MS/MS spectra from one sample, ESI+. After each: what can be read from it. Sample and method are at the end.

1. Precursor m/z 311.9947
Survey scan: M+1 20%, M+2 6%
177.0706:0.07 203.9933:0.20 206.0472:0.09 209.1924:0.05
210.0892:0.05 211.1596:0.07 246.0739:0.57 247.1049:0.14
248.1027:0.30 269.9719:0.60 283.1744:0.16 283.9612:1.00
Likely inorganic or metal-containing ion. A better scan would help confirm this. Retention time: 329 s. Collision energy 35.

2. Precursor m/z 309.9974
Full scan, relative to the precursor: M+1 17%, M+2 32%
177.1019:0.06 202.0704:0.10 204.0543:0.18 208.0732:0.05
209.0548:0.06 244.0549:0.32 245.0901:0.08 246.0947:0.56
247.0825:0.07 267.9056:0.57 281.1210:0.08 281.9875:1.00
Likely inorganic or metal-containing ion. A better scan would help confirm this. Retention time: 330 s. Collision energy 35.

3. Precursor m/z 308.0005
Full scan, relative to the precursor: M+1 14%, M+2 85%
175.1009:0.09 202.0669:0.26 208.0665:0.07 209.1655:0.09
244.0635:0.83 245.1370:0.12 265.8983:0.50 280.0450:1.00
Likely inorganic or metal-containing ion. A better scan would help confirm this. Retention time: 330 s. Collision energy 35.

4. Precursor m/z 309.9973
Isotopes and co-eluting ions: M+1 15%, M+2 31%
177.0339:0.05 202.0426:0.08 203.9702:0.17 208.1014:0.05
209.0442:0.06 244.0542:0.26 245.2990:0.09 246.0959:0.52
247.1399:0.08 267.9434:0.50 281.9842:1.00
Likely inorganic or metal-containing ion. A better scan would help confirm this. Retention time: 322 s. Collision energy 35.

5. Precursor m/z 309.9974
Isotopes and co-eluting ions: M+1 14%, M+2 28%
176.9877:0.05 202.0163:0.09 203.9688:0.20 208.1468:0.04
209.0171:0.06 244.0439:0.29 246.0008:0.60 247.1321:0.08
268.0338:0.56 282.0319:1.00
Likely inorganic or metal-containing ion. A better scan would help confirm this. Retention time: 324 s. Collision energy 35.

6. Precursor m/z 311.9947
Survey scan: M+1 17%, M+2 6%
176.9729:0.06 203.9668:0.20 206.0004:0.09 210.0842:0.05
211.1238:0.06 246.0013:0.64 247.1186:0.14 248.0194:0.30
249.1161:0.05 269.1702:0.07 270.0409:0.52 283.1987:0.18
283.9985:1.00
Likely inorganic or metal-containing ion. A better scan would help confirm this. Retention time: 321 s. Collision energy 35.

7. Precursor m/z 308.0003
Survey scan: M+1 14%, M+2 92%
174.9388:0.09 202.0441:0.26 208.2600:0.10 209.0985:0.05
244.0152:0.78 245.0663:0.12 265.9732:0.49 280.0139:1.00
Likely inorganic or metal-containing ion. A better scan would help confirm this. Retention time: 326 s. Collision energy 35.

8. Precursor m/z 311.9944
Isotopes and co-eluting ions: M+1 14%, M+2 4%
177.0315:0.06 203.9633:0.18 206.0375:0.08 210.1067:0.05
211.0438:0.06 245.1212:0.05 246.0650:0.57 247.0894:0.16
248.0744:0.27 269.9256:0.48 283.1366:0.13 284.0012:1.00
Likely inorganic or metal-containing ion. A better scan would help confirm this. Retention time: 324 s. Collision energy 35.

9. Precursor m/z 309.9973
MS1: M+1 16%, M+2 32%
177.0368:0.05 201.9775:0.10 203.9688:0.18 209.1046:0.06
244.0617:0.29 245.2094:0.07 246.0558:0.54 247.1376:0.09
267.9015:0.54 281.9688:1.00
Likely inorganic or metal-containing ion. A better scan would help confirm this. Retention time: 327 s. Collision energy 35.

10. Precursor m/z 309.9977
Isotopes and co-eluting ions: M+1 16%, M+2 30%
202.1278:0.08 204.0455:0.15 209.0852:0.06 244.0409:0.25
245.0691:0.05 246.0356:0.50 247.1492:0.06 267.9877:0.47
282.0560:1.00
Likely inorganic or metal-containing ion. A better scan would help confirm this. Retention time: 332 s. Collision energy 35.

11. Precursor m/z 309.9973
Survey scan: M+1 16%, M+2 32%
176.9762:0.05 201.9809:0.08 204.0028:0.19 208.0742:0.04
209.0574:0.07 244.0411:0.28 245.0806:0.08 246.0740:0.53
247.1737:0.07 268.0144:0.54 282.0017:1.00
Likely inorganic or metal-containing ion. A better scan would help confirm this. Retention time: 333 s. Collision energy 35.

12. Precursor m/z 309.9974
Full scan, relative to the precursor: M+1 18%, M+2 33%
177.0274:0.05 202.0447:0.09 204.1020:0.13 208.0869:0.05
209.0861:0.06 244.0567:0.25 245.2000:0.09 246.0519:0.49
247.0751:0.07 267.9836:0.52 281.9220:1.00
Likely inorganic or metal-containing ion. A better scan would help confirm this. Retention time: 328 s. Collision energy 35.

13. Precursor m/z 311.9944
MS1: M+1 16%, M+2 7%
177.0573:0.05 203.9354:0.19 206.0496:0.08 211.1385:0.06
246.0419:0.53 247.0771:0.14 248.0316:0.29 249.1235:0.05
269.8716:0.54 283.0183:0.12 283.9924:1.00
Likely inorganic or metal-containing ion. A better scan would help confirm this. Retention time: 327 s. Collision energy 35.

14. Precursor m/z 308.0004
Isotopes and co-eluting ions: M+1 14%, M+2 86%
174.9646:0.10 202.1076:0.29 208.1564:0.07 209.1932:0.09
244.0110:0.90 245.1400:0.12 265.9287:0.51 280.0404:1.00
Likely inorganic or metal-containing ion. A better scan would help confirm this. Retention time: 322 s. Collision energy 35.

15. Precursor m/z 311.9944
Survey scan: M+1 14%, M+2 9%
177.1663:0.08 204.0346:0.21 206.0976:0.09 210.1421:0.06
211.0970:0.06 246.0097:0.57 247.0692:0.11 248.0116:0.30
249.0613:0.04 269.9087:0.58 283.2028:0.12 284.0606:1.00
Likely metal adduct ion. A better scan would help confirm this. Retention time: 334 s. Collision energy 35.

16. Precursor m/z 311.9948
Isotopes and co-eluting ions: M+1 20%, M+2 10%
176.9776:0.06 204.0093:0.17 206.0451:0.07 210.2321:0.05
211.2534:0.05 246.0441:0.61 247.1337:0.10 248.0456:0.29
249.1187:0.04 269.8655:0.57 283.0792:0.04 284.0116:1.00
Likely metal adduct ion. A better scan would help confirm this. Retention time: 332 s. Collision energy 35.

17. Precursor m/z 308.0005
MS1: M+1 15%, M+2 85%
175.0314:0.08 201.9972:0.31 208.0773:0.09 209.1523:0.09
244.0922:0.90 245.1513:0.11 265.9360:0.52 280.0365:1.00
Likely inorganic or metal-containing ion. A better scan would help confirm this. Retention time: 335 s. Collision energy 35.

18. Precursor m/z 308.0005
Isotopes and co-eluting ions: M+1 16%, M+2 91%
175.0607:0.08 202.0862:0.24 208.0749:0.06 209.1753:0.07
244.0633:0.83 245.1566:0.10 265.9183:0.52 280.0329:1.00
Likely inorganic or metal-containing ion. A better scan would help confirm this. Retention time: 324 s. Collision energy 35.

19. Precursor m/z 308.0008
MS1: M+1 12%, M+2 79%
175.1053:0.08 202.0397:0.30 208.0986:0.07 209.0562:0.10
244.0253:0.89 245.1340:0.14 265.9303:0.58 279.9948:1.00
Likely inorganic or metal-containing ion. A better scan would help confirm this. Retention time: 332 s. Collision energy 35.

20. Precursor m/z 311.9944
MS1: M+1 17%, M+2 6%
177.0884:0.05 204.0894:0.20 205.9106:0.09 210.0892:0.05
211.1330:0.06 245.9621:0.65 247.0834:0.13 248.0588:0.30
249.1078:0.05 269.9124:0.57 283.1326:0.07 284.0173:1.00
Likely inorganic or metal-containing ion. A better scan would help confirm this. Retention time: 330 s. Collision energy 35.

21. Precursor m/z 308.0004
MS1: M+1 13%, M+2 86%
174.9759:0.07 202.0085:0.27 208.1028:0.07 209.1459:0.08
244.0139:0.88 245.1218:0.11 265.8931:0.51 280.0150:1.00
Likely inorganic or metal-containing ion. A better scan would help confirm this. Retention time: 333 s. Collision energy 35.

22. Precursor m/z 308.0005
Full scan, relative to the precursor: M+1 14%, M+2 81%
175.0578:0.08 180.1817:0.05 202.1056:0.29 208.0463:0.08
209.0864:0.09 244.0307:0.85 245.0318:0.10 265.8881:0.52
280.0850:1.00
Likely inorganic or metal-containing ion. A better scan would help confirm this. Retention time: 328 s. Collision energy 35.

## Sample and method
Organism listed for the study: Brassica oleracea var. capitata
MS platform: LTQ-FT (Thermo Fisher Scientific)
Sample: tissue: leaf; cultivar: K7-705; organism: Brassica oleracea var. capitata
Dataset: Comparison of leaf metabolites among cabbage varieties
